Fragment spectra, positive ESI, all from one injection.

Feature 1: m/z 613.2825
462.268,100
463.271,62 C23H43O7S+ (C3H6N2O3S lost)
126.022,54 C2H8NO3S+
337.253,49
480.278,32
338.256,28 C16H36NO6+
319.242,26
208.064,22 C7H14NO4S+
481.281,18
209.133,18
227.143,16 C16H19O+
320.245,13
498.290,13 C23H48NO6S2+ (C3HNO4 lost)
213.164,10 C16H21+
464.266,9
199.148,9 C15H19+
499.291,9 C26H43O9+ (H6N2OS2 lost)
159.117,8 C12H15+
227.179,7 C17H23+
365.148,7
202.084,6
145.101,6 C11H13+
107.086,6 C8H11+
211.147,6 C16H19+
241.195,5 C18H25+
185.133,5 C14H17+
516.296,4
147.117,4 C11H15+
210.136,4
223.148,4
243.175,4
295.241,3
228.145,3
81.070,3
86.097,2
133.101,2
Assignment: [M+NH4]+ of C26H45NO10S2; a weak lead is 3-Sulfocholyltaurine, CC(CCC(=O)NCCS(=O)(=O)O)C1CCC2C3C(O)CC4CC(OS(=O)(=O)O)CCC4(C)C3CC(O)C12C or something close to it. Class: Steroids and steroid derivatives. Elutes at 237 s.
Ranked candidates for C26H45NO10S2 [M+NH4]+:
  3-Sulfocholyltaurine, CC(CCC(=O)NCCS(=O)(=O)O)C1CCC2C3C(O)CC4CC(OS(=O)(=O)O)CCC4(C)C3CC(O)C12C 28%
  CC(CCC(=O)NCCS(=O)(=O)O)C1CCC2C3C(OS(=O)(=O)O)CC4CC(O)CCC4(C)C3CC(O)C12C 14%
  CC(CCC(=O)NCCS(=O)(=O)O)C1CCC2C3C(O)CC4CC(O)CCC4(C)C3CC(OS(=O)(=O)O)C12C (in silico) 3%
  none of these 55%

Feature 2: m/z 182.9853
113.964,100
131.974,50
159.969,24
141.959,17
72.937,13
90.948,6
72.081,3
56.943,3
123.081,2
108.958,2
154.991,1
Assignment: Likely inorganic or metal-containing ion. Elutes at 239 s.

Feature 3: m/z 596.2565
345.181,100
462.268,64 C22H40NO9+ (C4H6OS2 lost)
470.265,50
337.253,48 C24H33O+
126.022,47 C2H8NO3S+
346.183,45
319.241,23 C24H31+
471.268,23
209.133,20 C16H17+
166.087,20 C9H12NO2+
120.081,18 C8H10N+
227.143,17 C16H19O+
208.064,14 C7H14NO4S+
126.092,13 C7H12NO+
86.096,12 C5H12N+
463.271,11
344.173,11
180.102,10 C10H14NO2+
83.086,10 C6H11+
55.055,9 C4H7+
159.117,8 C12H15+
199.149,8 C15H19+
338.255,5
213.165,5 C16H21+
70.066,5 C4H8N+
241.196,5 C18H25+
227.180,5 C17H23+
107.086,4 C8H11+
105.070,4
95.086,4
178.086,3
157.101,3
85.065,3
211.149,3
225.163,3
109.101,3
Assignment: [M+H]+ of C26H45NO10S2; a weak lead is 3-Sulfocholyltaurine, CC(CCC(=O)NCCS(=O)(=O)O)C1CCC2C3C(O)CC4CC(OS(=O)(=O)O)CCC4(C)C3CC(O)C12C or something close to it. Class: Steroids and steroid derivatives. Elutes at 241 s.
Ranked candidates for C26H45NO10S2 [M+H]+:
  3-Sulfocholyltaurine, CC(CCC(=O)NCCS(=O)(=O)O)C1CCC2C3C(O)CC4CC(OS(=O)(=O)O)CCC4(C)C3CC(O)C12C 14%
  CC(CCC(=O)NCCS(=O)(=O)O)C1CCC2C3C(OS(=O)(=O)O)CC4CC(O)CCC4(C)C3CC(O)C12C 6%
  CC(CCC(=O)NCCS(=O)(=O)O)C1CCC2C3C(OS(=O)(=O)O)C(O)C4CC(O)CCC4(C)C3CCC12C 3%
  none of these 77%

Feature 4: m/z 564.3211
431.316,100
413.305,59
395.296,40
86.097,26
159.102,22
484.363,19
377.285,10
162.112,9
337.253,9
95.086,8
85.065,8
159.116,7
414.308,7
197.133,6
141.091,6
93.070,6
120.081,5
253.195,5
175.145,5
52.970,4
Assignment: Ion formula C27H50NO9S+; adduct and structure open. Elutes at 236 s.

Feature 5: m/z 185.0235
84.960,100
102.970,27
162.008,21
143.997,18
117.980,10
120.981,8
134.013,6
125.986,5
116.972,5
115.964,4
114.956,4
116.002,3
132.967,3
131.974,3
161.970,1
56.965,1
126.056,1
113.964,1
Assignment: Reads as calcium adduct ion (CaC5H9N2O3+). Elutes at 240 s.

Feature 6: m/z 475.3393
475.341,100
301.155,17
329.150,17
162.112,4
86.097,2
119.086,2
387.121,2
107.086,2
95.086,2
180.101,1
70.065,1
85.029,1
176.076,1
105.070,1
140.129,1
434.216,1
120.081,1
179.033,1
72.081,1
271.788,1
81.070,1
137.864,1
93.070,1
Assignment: Fragments with one fitting formula: 120.081 C8H10N+, 119.086 C9H11+, 107.086 C8H11+, 105.070 C8H9+, 95.086 C7H11+, 93.070 C7H9+, 86.097 C5H12N+, 85.029 C4H5O2+, 81.070 C6H9+, 72.081 C4H10N+, 70.065 C4H8N+. Elutes at 235 s.

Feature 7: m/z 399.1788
255.210,100
69.070,83 C5H9+
273.222,56
159.117,54 C12H15+
81.070,51 C6H9+
99.081,47 C6H11O+
399.177,43 C21H28NaO6+ precursor
381.316,43
145.102,37 C11H13+
133.101,35 C10H13+
107.085,31 C8H11+
199.148,29 C15H19+
121.101,28 C9H13+
71.086,28 C5H11+
173.133,27 C13H17+
147.117,27 C11H15+
135.117,17 C10H15+
161.133,16 C12H17+
95.086,15 C7H11+
105.070,14 C8H9+
109.101,14 C8H13+
119.085,13 C9H11+
153.128,13 C10H17O+
187.148,12 C14H19+
227.179,12 C17H23+ (C4H5NaO6 lost)
325.253,11
101.060,11 C5H9O2+
93.070,11 C7H9+
185.133,10 C14H17+
55.055,10 C4H7+
256.215,10
111.044,10 C6H7O2+
363.308,10
109.065,9 C7H9O+
201.165,9
157.102,8 C12H13+
Assignment: Tentative composition C21H28NaO6+. This scan alone may not settle the call. Elutes at 239 s.

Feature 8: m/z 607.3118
301.154,100 C17H21N2O3+
317.149,30 C17H21N2O4+
180.102,22 C10H14NO2+
140.068,18
302.158,14
315.134,14 C17H19N2O4+
359.161,12 C19H23N2O5+
257.128,11 C15H17N2O2+
287.140,11 C16H19N2O3+
316.138,10 C12H20N4O6+•
166.087,8 C9H12NO2+
164.070,7 C9H10NO2+
482.229,5 C26H32N3O6+ (C7H11NO lost)
86.096,4 C5H12N+
286.130,4 C13H20NO6+
72.081,4 C4H10N+
124.076,4 C7H10NO+
406.215,4
410.206,4
273.122,3
70.065,3
288.146,3
484.243,3
303.169,3
299.139,3
464.215,3
184.930,2
465.223,2
173.828,2
86.065,2
84.081,2
138.091,2
Assignment: C33H43N4O7+; most likely C33H42N4O7 as [M+H]+. No structure assigned. Class: Tetrapyrroles and derivatives. Elutes at 238 s.

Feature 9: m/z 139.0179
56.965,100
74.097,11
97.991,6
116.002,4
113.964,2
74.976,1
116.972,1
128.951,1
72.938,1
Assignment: Likely inorganic or metal-containing ion. Elutes at 238 s.

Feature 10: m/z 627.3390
166.086,100 C9H12NO2+
184.097,60 C9H14NO3+
301.154,44 C17H21N2O3+
182.081,43 C9H12NO3+
124.076,43 C7H10NO+
164.071,41 C9H10NO2+
180.103,36 C10H14NO2+
319.166,34 C17H23N2O4+
377.173,26 C19H25N2O6+
70.066,25 C4H8N+
126.091,23 C7H12NO+
86.097,22 C5H12N+
303.169,14 C17H23N2O3+
148.076,13 C9H10NO+
194.082,13 C10H12NO3+
291.171,13 C16H23N2O3+
217.064,11 C16H9O+
114.037,11
83.086,10 C6H11+
307.166,10 C16H23N2O4+
591.608,8
72.081,8 C4H10N+
193.081,7
466.233,6 C26H32N3O5+ (C7H15NO3 lost)
229.278,6
120.081,6 C8H10N+
152.071,6 C8H10NO2+
84.045,5 C4H6NO+
55.909,5
Assignment: C33H47N4O8+; most likely C33H46N4O8 as [M+H]+. No structure assigned. Class: Tetrapyrroles and derivatives. This scan alone may not settle the call. Elutes at 241 s.

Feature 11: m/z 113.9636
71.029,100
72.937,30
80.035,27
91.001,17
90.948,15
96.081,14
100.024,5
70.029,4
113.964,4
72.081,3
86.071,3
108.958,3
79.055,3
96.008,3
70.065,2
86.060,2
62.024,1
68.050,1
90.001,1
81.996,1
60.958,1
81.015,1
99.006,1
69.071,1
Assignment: Reads as iron adduct ion (FeC2H4NO+). This scan alone may not settle the call. Elutes at 237 s.

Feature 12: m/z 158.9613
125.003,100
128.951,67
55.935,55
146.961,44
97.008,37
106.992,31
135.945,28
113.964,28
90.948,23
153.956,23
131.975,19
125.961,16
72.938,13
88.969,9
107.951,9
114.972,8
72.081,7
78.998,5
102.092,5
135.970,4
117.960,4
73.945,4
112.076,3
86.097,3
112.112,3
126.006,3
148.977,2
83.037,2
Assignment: Likely inorganic or metal-containing ion. Elutes at 240 s.

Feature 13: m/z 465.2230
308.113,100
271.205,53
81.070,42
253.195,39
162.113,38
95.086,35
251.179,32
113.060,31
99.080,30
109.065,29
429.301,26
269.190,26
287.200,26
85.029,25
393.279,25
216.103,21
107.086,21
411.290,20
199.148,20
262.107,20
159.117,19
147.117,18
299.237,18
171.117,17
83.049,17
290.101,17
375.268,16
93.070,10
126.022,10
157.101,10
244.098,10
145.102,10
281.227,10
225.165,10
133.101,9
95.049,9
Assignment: Fragments with one fitting formula: 171.117 C13H15+, 162.113 C7H16NO3+, 159.117 C12H15+, 157.101 C12H13+, 147.117 C11H15+, 145.102 C11H13+, 133.101 C10H13+, 109.065 C7H9O+, 107.086 C8H11+, 95.086 C7H11+, 93.070 C7H9+, 85.029 C4H5O2+, 81.070 C6H9+. Ranked ion formulas (unconfirmed): C23H33N2O8+ (87% of fragment height). Elutes at 236 s.

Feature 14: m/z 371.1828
371.185,100 C20H28NaO5+ precursor
353.248,42
341.172,32 C19H26NaO4+ (CH2O lost)
210.059,15
160.080,15
95.086,12 C7H11+
157.101,11 C12H13+
159.116,10 C12H15+
81.070,10 C6H9+
353.178,8
93.070,6 C7H9+
109.101,6 C8H13+
135.117,6 C10H15+
252.187,5 C19H24+•
133.101,5 C10H13+
197.132,5 C15H17+ (C5H11NaO5 lost)
121.101,5 C9H13+
227.105,5 C13H16NaO2+ (C7H12O3 lost)
173.133,4 C13H17+ (C7H11NaO5 lost)
107.086,4 C8H11+
121.065,4 C8H9O+
105.070,4 C8H9+
123.117,3 C9H15+
270.198,3
99.044,3 C5H7O2+
126.023,3
126.091,3
86.097,3
161.133,3 C12H17+
335.238,3
109.065,3 C7H9O+
119.086,3 C9H11+
123.081,3 C8H11O+
323.160,3
185.133,3 C14H17+ (C6H11NaO5 lost)
149.096,3 C10H13O+
Assignment: C20H28NaO5+; most likely C20H28O5 as [M+Na]+. No structure assigned. Elutes at 233 s.

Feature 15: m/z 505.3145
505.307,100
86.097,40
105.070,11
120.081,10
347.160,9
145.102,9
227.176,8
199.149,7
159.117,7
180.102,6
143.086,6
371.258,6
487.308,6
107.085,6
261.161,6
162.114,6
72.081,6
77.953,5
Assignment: Fragments with one fitting formula: 159.117 C12H15+, 145.102 C11H13+, 143.086 C11H11+, 120.081 C8H10N+, 107.085 C8H11+, 105.070 C8H9+, 86.097 C5H12N+, 72.081 C4H10N+. Often a marker: 120.081 (phenylalanine immonium), 86.097 (leucine or isoleucine immonium); isomers are possible. Elutes at 234 s.

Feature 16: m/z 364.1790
126.022,100 C2H8NO3S+
221.154,57 C14H21O2+ (C2H9NO4S lost)
346.169,36 C16H28NO5S+ (H2O lost)
203.143,31 C14H19O+ (C2H11NO5S lost)
119.086,28 C9H11+
185.133,23 C14H17+ (C2H13NO6S lost)
175.149,21 C13H19+ (C3H11NO6S lost)
93.070,20 C7H9+
328.158,19 C16H26NO4S+ (2 H2O lost)
137.096,14 C9H13O+
123.080,12 C8H11O+
95.086,12 C7H11+
121.101,11 C9H13+
81.070,11 C6H9+
111.044,9 C6H7O2+
67.055,9 C5H7+
91.055,9 C7H7+
161.133,8 C12H17+
107.086,8 C8H11+
193.159,7 C13H21O+ (C3H9NO5S lost)
133.101,7 C10H13+
79.055,7 C6H7+
239.164,6 C14H23O3+ (C2H7NO3S lost)
105.070,6 C8H9+
117.070,5 C9H9+
97.065,5 C6H9O+
159.117,5 C12H15+
135.081,5 C9H11O+
109.101,5 C8H13+
222.158,5
85.065,4 C5H9O+
108.011,4 C2H6NO2S+
147.117,4 C11H15+
111.081,4 C7H11O+
248.201,4
143.086,2
Assignment: Tentatively the lipid FA 14:2;O2 amide of taurine (C16H29NO6S, [M+H]+). Elutes at 234 s.
